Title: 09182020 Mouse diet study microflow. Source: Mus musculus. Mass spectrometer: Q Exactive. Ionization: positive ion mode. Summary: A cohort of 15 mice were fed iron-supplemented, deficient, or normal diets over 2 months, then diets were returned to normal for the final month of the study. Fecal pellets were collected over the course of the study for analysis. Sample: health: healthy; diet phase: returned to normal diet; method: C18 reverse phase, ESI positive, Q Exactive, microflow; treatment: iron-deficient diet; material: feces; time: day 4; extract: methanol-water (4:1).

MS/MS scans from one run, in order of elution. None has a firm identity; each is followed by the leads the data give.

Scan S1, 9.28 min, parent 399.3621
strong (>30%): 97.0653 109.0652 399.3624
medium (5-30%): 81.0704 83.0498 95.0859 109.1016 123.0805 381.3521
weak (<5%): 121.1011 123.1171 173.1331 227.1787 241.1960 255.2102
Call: Tentatively campest-4-en-3-one, CC(C)C(C)CCC(C)C1CCC2C3CCC4=CC(=O)CCC4(C)C3CCC12C (C28H46O, [M+H]+). Class: Steroids and steroid derivatives.
Possible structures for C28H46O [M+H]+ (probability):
- campest-4-en-3-one, CC(C)C(C)CCC(C)C1CCC2C3CCC4=CC(=O)CCC4(C)C3CCC12C (70%)
- CCC(C)CCCC(C)C1CCC2C3CCC4=CC(=O)CCC4(C)C3CCC12C (3%)
- other (27%)
Annotated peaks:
- 81.0704: C6H9+
- 83.0498: C5H7O+
- 95.0859: C7H11+
- 97.0653: C6H9O+
- 109.0652: C7H9O+
- 109.1016: C8H13+
- 123.0805: C8H11O+
- 123.1171: C9H15+
- 173.1331: C13H17+
- 241.1960: C18H25+
- 381.3521: C28H45+
- 399.3624: precursor

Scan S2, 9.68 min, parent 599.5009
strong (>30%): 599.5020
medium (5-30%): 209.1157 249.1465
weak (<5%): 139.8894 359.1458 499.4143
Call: Ranked ion formulas (unconfirmed): C37H68NaO4+ (77% of fragment height). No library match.

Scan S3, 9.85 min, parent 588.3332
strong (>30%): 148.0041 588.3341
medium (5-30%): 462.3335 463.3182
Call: Tentative composition C31H51NNaO6S+.
Annotated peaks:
- 463.3182: C29H44NaO3+
- 588.3341: precursor

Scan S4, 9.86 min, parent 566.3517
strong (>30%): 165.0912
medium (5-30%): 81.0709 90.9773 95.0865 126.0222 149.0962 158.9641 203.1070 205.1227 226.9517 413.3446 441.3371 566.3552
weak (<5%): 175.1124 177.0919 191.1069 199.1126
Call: Tentative composition C31H52NO6S+.
Annotated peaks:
- 81.0709: C6H9+
- 95.0865: C7H11+
- 126.0222: C2H8NO3S+
- 149.0962: C10H13O+
- 165.0912: C10H13O2+
- 175.1124: C12H15O+
- 177.0919: C11H13O2+
- 191.1069: C12H15O2+
- 199.1126: C14H15O+
- 203.1070: C13H15O2+
- 205.1227: C13H17O2+
- 413.3446: C25H49O2S+
- 441.3371: C29H45O3+
- 566.3552: precursor

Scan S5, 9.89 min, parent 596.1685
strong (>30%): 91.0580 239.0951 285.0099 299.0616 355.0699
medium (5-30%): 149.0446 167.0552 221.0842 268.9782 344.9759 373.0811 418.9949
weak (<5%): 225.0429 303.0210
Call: Reads as siloxane background ion.

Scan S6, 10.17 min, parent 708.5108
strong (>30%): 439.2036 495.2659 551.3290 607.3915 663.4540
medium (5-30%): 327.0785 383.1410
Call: Precursor loses C2H7N to 663.4540. Ranked ion formulas (unconfirmed): C44H71NO4P+ (94% of fragment height). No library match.

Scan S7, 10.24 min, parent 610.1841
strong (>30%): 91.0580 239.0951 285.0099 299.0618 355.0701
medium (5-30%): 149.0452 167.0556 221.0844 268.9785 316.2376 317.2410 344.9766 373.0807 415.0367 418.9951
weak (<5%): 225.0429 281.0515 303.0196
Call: Reads as siloxane background ion.
